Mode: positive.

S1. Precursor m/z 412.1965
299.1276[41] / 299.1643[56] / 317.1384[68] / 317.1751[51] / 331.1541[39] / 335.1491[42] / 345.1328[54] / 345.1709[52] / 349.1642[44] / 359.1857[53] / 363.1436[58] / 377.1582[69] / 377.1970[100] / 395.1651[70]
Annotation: Ion C20H30NO8+, likely [M+NH4]+ of C20H26O8; structure open. (p = 0.98). Retention 7.5 min.
Peak formulas, by exact mass: 363.1436 = C19H23O7+; 349.1642 = C19H25O6+; 345.1328 = C19H21O6+; 335.1491 = C18H23O6+; 331.1541 = C19H23O5+; 317.1751 = C19H25O4+; 317.1384 = C18H21O5+; 299.1643 = C19H23O3+; 299.1276 = C18H19O4+

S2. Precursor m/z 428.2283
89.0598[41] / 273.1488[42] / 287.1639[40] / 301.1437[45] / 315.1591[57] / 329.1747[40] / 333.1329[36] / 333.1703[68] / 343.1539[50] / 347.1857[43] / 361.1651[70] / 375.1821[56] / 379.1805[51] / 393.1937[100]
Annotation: Ion C21H34NO8+, likely [M+NH4]+ of C21H30O8; structure open. (p = 0.95). Retention 7.5 min.
Peak formulas, by exact mass: 361.1651 = C20H25O6+; 347.1857 = C20H27O5+; 343.1539 = C20H23O5+; 333.1703 = C19H25O5+; 333.1329 = C18H21O6+; 329.1747 = C20H25O4+; 315.1591 = C19H23O4+; 301.1437 = C18H21O4+; 287.1639 = C18H23O3+; 89.0598 = C4H9O2+

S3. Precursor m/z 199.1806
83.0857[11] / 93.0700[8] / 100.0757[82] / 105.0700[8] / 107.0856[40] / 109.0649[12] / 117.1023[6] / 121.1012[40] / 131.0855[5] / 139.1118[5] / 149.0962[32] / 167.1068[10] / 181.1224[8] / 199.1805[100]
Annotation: Ion C11H23N2O+, likely [M+H]+ of C11H22N2O; structure open. (p = 0.87). Retention 7.5 min.
Peak formulas, by exact mass: 199.1805 = precursor; 139.1118 = C9H15O+; 121.1012 = C9H13+; 117.1023 = C5H13N2O+; 109.0649 = C7H9O+; 107.0856 = C8H11+; 105.0700 = C8H9+; 100.0757 = C5H10NO+; 93.0700 = C7H9+; 83.0857 = C6H11+

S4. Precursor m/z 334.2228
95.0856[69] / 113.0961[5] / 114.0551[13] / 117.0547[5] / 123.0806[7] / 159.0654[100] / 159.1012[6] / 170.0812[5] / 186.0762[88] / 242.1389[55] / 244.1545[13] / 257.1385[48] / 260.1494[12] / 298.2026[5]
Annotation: Best ion formula, uncertain: C16H32NO6+. Another ion of the same compound would help confirm this. (p = 0.82). Retention 7.6 min.
Peak formulas, by exact mass: 260.1494 = C12H22NO5+; 257.1385 = C13H21O5+; 244.1545 = C12H22NO4+; 170.0812 = C8H12NO3+; 159.1012 = C8H15O3+; 159.0654 = C7H11O4+; 123.0806 = C8H11O+; 117.0547 = C5H9O3+; 114.0551 = C5H8NO2+; 113.0961 = C7H13O+; 95.0856 = C7H11+

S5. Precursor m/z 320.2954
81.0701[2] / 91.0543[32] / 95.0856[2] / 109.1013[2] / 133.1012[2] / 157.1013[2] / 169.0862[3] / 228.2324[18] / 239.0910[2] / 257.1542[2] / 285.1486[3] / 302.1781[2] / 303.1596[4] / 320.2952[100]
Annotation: Ion C21H38NO+, likely [M]+ of C21H38NO; structure open. Class: Benzene and substituted derivatives. This scan alone may not settle the call. (p = 0.85). Retention 7.6 min.
Peak formulas, by exact mass: 320.2952 = precursor; 228.2324 = C14H30NO+; 157.1013 = C12H13+; 133.1012 = C10H13+; 109.1013 = C8H13+; 95.0856 = C7H11+; 91.0543 = C7H7+; 81.0701 = C6H9+
Ranked candidates for C21H38NO [M]+: 39% benzyl-(12-hydroxydodecyl)-dimethylazanium, C[N+](C)(CCCCCCCCCCCCO)Cc1ccccc1; 10% benzyl-(2-hydroxydodecyl)-dimethylazanium, CCCCCCCCCCC(O)C[N+](C)(C)Cc1ccccc1; 8% benzyl-(11-hydroxydodecyl)-dimethylazanium, CC(O)CCCCCCCCCC[N+](C)(C)Cc1ccccc1; 43% not listed

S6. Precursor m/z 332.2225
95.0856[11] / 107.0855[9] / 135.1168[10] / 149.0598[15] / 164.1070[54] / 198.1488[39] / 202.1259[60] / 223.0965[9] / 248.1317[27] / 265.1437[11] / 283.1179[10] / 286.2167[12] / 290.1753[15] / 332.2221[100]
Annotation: Best ion formula, uncertain: C20H30NO3+. (p = 0.85). Retention 7.7 min.
Peak formulas, by exact mass: 332.2221 = precursor; 290.1753 = C17H24NO3+; 286.2167 = C19H28NO+; 198.1488 = C11H20NO2+; 164.1070 = C10H14NO+; 149.0598 = C9H9O2+; 135.1168 = C10H15+; 107.0855 = C8H11+; 95.0856 = C7H11+

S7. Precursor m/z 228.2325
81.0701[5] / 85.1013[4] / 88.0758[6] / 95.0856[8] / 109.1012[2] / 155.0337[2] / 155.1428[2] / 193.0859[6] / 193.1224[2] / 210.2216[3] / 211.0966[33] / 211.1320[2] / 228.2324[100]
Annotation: Ion C14H30NO+, likely [M+H]+ of C14H29NO; structure open. Retention 7.7 min.

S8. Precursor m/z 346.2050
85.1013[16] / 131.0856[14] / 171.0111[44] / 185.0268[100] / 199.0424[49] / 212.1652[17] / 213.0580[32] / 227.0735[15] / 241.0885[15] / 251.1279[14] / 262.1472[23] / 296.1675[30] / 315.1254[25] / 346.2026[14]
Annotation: Best ion formula, uncertain: C17H32NO4S+. This scan alone may not settle the call. (p = 0.74). Retention 7.7 min.
Peak formulas, by exact mass: 346.2026 = precursor; 296.1675 = C16H26NO2S+; 262.1472 = C12H24NO3S+; 212.1652 = C12H22NO2+; 185.0268 = C8H9O3S+; 171.0111 = C7H7O3S+; 131.0856 = C10H11+; 85.1013 = C6H13+

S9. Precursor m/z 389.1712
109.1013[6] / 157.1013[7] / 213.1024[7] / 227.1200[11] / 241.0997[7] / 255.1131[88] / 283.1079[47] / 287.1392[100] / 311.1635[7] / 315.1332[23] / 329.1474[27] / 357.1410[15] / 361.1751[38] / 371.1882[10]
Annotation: Ion C20H25N2O6+, likely [M+H]+ of C20H24N2O6; structure open. (p = 0.89). Retention 7.7 min.
Peak formulas, by exact mass: 361.1751 = C19H25N2O5+; 315.1332 = C17H19N2O4+; 287.1392 = C16H19N2O3+; 283.1079 = C16H15N2O3+; 255.1131 = C15H15N2O2+; 213.1024 = C13H13N2O+; 157.1013 = C12H13+; 109.1013 = C8H13+

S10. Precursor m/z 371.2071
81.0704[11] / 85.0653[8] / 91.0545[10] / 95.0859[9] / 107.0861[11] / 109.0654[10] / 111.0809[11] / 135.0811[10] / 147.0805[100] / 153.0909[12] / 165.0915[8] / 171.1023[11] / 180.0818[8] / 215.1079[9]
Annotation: Tentative formulas, best first: C19H31O7+, score 0.70. Assuming C19H31O7+: fragment formulas: 171.1023 C9H15O3+, 165.0915 C10H13O2+, 153.0909 C9H13O2+, 147.0805 C10H11O+, 135.0811 C9H11O+, 111.0809 C7H11O+, 109.0654 C7H9O+, 107.0861 C8H11+, 95.0859 C7H11+, 91.0545 C7H7+, 85.0653 C5H9O+, 81.0704 C6H9+. Retention 7.8 min.

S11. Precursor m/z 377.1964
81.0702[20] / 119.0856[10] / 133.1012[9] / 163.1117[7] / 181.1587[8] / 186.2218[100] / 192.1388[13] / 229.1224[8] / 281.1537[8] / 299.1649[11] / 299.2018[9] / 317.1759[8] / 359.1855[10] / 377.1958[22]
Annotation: Ion C21H29O6+, likely [M+H]+ of C21H28O6; structure open. Some main peaks are unassigned, so the spectrum may be mixed. Retention 7.8 min.

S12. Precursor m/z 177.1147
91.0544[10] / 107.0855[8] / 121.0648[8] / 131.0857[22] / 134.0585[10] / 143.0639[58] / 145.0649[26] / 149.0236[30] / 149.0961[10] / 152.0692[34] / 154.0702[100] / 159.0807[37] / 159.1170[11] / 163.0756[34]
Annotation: Low-mass fragments fit 149.0961 C10H13O+, 131.0857 C10H11+, 121.0648 C8H9O+, 107.0855 C8H11+. Retention 7.9 min.

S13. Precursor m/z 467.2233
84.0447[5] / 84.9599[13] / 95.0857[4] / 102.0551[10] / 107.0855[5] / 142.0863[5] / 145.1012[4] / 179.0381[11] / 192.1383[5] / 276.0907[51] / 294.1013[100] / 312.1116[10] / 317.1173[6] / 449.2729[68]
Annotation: Low-mass fragments fit 142.0863 C7H12NO2+, 102.0551 C4H8NO2+, 84.0447 C4H6NO+. Retention 7.9 min.

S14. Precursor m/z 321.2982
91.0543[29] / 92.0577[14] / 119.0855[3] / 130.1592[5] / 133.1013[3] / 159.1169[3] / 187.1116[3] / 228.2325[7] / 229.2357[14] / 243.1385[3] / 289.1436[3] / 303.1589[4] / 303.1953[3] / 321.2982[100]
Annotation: Ion C21H38NO+, likely [M]+ of C21H38NO; structure open. Class: Benzene and substituted derivatives. What was isolated is the M+1 isotope of that ion. (p = 0.83). Retention 7.9 min.

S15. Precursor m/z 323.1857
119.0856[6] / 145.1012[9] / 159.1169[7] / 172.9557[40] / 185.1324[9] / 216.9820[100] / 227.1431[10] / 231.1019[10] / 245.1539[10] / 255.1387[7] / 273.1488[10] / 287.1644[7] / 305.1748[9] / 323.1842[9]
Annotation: Ion C18H27O5+, likely [M+H]+ of C18H26O5; structure open. Some main peaks are unassigned, so the spectrum may be mixed. Retention 8.0 min.

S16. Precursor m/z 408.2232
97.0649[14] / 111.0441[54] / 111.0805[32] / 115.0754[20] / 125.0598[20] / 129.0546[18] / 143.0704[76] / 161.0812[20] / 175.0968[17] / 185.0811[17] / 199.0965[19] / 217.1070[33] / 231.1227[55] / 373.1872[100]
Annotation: Ion formula C18H34NO9+; adduct and structure open. Class: Glycerolipids. (p = 1.00). Retention 8.0 min.
Peak formulas, by exact mass: 231.1227 = C11H19O5+; 217.1070 = C10H17O5+; 199.0965 = C10H15O4+; 185.0811 = C9H13O4+; 175.0968 = C8H15O4+; 161.0812 = C7H13O4+; 143.0704 = C7H11O3+; 129.0546 = C6H9O3+; 125.0598 = C7H9O2+; 115.0754 = C6H11O2+; 111.0805 = C7H11O+; 111.0441 = C6H7O2+; 97.0649 = C6H9O+

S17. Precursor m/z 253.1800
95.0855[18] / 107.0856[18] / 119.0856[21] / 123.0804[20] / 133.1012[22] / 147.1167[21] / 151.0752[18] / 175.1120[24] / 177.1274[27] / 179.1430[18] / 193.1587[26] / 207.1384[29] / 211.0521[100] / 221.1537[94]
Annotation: Ion C15H25O3+, likely [M+H]+ of C15H24O3; structure open. (p = 0.73). Retention 8.0 min.
Peak formulas, by exact mass: 221.1537 = C14H21O2+; 207.1384 = C13H19O2+; 193.1587 = C13H21O+; 179.1430 = C12H19O+; 177.1274 = C12H17O+; 175.1120 = C12H15O+; 151.0752 = C9H11O2+; 147.1167 = C11H15+; 133.1012 = C10H13+; 123.0804 = C8H11O+; 119.0856 = C9H11+; 107.0856 = C8H11+; 95.0855 = C7H11+

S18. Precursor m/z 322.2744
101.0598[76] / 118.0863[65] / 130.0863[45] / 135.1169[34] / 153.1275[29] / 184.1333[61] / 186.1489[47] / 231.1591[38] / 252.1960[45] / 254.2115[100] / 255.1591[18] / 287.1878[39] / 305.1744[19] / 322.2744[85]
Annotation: Ion C20H36NO2+, likely [M+H]+ of C20H35NO2; structure open. (p = 0.85). Retention 8.1 min.
Peak formulas, by exact mass: 322.2744 = precursor; 254.2115 = C15H28NO2+; 252.1960 = C15H26NO2+; 186.1489 = C10H20NO2+; 184.1333 = C10H18NO2+; 153.1275 = C10H17O+; 135.1169 = C10H15+; 130.0863 = C6H12NO2+; 118.0863 = C5H12NO2+; 101.0598 = C5H9O2+

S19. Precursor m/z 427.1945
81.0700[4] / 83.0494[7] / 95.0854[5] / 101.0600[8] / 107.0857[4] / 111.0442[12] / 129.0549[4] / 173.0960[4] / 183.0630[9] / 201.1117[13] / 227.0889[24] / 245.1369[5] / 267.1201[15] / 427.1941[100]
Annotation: Ion C19H32NaO9+, likely [M+Na]+ of C19H32O9; structure open. (p = 0.88). Retention 8.1 min.
Peak formulas, by exact mass: 427.1941 = precursor; 267.1201 = C12H20NaO5+; 245.1369 = C10H22NaO5+; 227.0889 = C9H16NaO5+; 201.1117 = C10H17O4+; 183.0630 = C7H12NaO4+; 173.0960 = C12H13O+; 129.0549 = C6H9O3+; 111.0442 = C6H7O2+; 107.0857 = C8H11+; 101.0600 = C5H9O2+; 95.0854 = C7H11+; 83.0494 = C5H7O+; 81.0700 = C6H9+

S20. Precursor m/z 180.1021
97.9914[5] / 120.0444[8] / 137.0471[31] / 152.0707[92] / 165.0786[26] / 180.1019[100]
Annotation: [M+H]+ of C10H13NO2; best candidate, uncertain: ethyl 4-(methylamino)benzoate, CCOC(=O)c1ccc(NC)cc1. Class: Benzene and substituted derivatives. (p = 0.54). Retention 8.2 min.
Peak formulas, by exact mass: 180.1019 = precursor; 165.0786 = C9H11NO2+•; 152.0707 = C8H10NO2+; 137.0471 = C7H7NO2+•; 120.0444 = C7H6NO+
Ranked candidates for C10H13NO2 [M+H]+: 54% ethyl 4-(methylamino)benzoate, CCOC(=O)c1ccc(NC)cc1; 46% not listed

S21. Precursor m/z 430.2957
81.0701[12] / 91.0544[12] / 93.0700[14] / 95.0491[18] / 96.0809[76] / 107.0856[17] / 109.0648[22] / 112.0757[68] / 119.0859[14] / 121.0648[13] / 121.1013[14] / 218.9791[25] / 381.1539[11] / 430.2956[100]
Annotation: Ion formula C26H40NO4+; adduct and structure open. This scan alone may not settle the call. (p = 0.95). Retention 8.2 min.
Peak formulas, by exact mass: 430.2956 = precursor; 121.1013 = C9H13+; 121.0648 = C8H9O+; 119.0859 = C9H11+; 112.0757 = C6H10NO+; 109.0648 = C7H9O+; 107.0856 = C8H11+; 96.0809 = C6H10N+; 95.0491 = C6H7O+; 93.0700 = C7H9+; 91.0544 = C7H7+; 81.0701 = C6H9+

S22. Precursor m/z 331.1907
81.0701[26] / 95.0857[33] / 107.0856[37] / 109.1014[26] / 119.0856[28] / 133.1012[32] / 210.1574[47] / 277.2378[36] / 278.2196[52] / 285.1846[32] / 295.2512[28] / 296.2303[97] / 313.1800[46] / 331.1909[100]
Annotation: Ion formula C20H27O4+; adduct and structure open. (p = 0.96). Retention 8.3 min.
Peak formulas, by exact mass: 331.1909 = precursor; 313.1800 = C20H25O3+; 285.1846 = C19H25O2+; 133.1012 = C10H13+; 119.0856 = C9H11+; 109.1014 = C8H13+; 107.0856 = C8H11+; 95.0857 = C7H11+; 81.0701 = C6H9+

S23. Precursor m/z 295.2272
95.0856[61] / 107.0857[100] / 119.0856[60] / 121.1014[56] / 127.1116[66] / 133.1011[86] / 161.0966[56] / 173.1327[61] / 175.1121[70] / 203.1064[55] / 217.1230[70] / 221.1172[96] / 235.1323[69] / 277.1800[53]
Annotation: Ion C18H31O3+, likely [M+H]+ of C18H30O3; structure open. (p = 0.83). Retention 8.3 min.
Peak formulas, by exact mass: 161.0966 = C11H13O+; 133.1011 = C10H13+; 127.1116 = C8H15O+; 121.1014 = C9H13+; 119.0856 = C9H11+; 107.0857 = C8H11+; 95.0856 = C7H11+

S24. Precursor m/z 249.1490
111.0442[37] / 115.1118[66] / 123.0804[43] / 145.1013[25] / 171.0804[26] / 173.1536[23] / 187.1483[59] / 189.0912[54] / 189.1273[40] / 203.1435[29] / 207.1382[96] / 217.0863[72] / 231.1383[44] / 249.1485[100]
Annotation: Ion C15H21O3+, likely [M+H]+ of C15H20O3; structure open. (p = 0.79). Retention 8.4 min.
Peak formulas, by exact mass: 249.1485 = precursor; 231.1383 = C15H19O2+; 207.1382 = C13H19O2+; 203.1435 = C14H19O+; 189.1273 = C13H17O+; 189.0912 = C12H13O2+; 187.1483 = C14H19+; 171.0804 = C12H11O+; 145.1013 = C11H13+; 123.0804 = C8H11O+; 115.1118 = C7H15O+; 111.0442 = C6H7O2+

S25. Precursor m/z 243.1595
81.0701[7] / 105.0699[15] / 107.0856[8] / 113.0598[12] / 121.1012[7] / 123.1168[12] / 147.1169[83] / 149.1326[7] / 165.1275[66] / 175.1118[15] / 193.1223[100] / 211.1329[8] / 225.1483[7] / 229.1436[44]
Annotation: Tentatively the lipid FA 12:2;O2 methyl ester (C13H22O4, [M+H]+). (p = 0.53). Retention 8.4 min.
Peak formulas, by exact mass: 229.1436 = C12H21O4+; 225.1483 = C13H21O3+; 211.1329 = C12H19O3+; 193.1223 = C12H17O2+; 175.1118 = C12H15O+; 165.1275 = C11H17O+; 149.1326 = C11H17+; 147.1169 = C11H15+; 123.1168 = C9H15+; 121.1012 = C9H13+; 113.0598 = C6H9O2+; 107.0856 = C8H11+; 105.0699 = C8H9+; 81.0701 = C6H9+

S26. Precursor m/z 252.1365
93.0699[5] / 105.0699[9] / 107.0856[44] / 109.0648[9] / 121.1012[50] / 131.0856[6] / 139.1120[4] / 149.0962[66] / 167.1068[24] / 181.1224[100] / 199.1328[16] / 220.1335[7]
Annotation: Low-mass fragments fit 149.0962 C10H13O+, 131.0856 C10H11+, 121.1012 C9H13+, 109.0648 C7H9O+, 107.0856 C8H11+, 105.0699 C8H9+, 93.0699 C7H9+. Tentative formulas, best first: C10H23NO4P+, score 0.47. Retention 8.4 min.

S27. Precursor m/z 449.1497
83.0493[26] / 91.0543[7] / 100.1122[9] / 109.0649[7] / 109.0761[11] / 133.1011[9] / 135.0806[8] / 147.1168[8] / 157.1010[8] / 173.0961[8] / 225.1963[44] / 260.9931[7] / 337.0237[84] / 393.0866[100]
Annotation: Best ion formula, uncertain: C19H31O8P2+. This scan alone may not settle the call. (p = 0.71). Retention 8.5 min.
Peak formulas, by exact mass: 393.0866 = C15H23O8P2+; 337.0237 = C11H15O8P2+; 260.9931 = C5H11O8P2+; 173.0961 = C12H13O+; 157.1010 = C12H13+; 147.1168 = C11H15+; 135.0806 = C9H11O+; 133.1011 = C10H13+; 109.0649 = C7H9O+; 91.0543 = C7H7+; 83.0493 = C5H7O+
Ranked candidates for C19H30O8P2 [M+H]+: 32% CC(C)(C)c1ccc(OP2(=O)OCC3(COP(=O)(O)OC3)CO2)c(C(C)(C)C)c1; 68% not listed

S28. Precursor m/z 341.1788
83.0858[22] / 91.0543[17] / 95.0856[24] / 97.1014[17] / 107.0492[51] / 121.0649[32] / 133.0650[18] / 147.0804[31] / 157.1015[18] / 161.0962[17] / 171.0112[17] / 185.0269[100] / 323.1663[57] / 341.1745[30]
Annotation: Best ion formula, uncertain: C18H29O4S+. (p = 0.76). Retention 8.5 min.
Peak formulas, by exact mass: 341.1745 = precursor; 185.0269 = C8H9O3S+; 171.0112 = C7H7O3S+; 161.0962 = C11H13O+; 157.1015 = C12H13+; 147.0804 = C10H11O+; 133.0650 = C9H9O+; 121.0649 = C8H9O+; 107.0492 = C7H7O+; 97.1014 = C7H13+; 95.0856 = C7H11+; 91.0543 = C7H7+; 83.0858 = C6H11+

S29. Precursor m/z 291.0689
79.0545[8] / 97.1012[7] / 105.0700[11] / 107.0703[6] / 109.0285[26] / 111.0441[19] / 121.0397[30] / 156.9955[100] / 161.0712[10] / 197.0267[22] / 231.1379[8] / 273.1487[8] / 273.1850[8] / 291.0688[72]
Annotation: Tentatively 4-((4-(Allyloxy)phenyl)sulfonyl)phenol, C=CCOc1ccc(S(=O)(=O)c2ccc(O)cc2)cc1 or a related isomer (C15H14O4S, [M+H]+). (p = 0.55). Retention 8.6 min.
Peak formulas, by exact mass: 291.0688 = precursor; 197.0267 = C9H9O3S+; 156.9955 = C6H5O3S+; 111.0441 = C6H7O2+; 109.0285 = C6H5O2+; 105.0700 = C8H9+; 79.0545 = C6H7+
Ranked candidates for C15H14O4S [M+H]+: 18% 4-((4-(Allyloxy)phenyl)sulfonyl)phenol, C=CCOc1ccc(S(=O)(=O)c2ccc(O)cc2)cc1; 10% 4-(4-hydroxyphenyl)sulfonyl-2-prop-2-enylphenol, C=CCc1cc(S(=O)(=O)c2ccc(O)cc2)ccc1O; 72% not listed

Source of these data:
Source given for the study: environmental samples
Instrument: Q Exactive
Preparation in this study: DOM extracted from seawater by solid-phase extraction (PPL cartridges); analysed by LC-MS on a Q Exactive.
Run details: extract: solid-phase extraction (PPL); method: Q Exactive LC-MS; material: coral reef seawater dissolved organic matter; setting: coral reef
Data set: DOM - Curacao Coral Reef
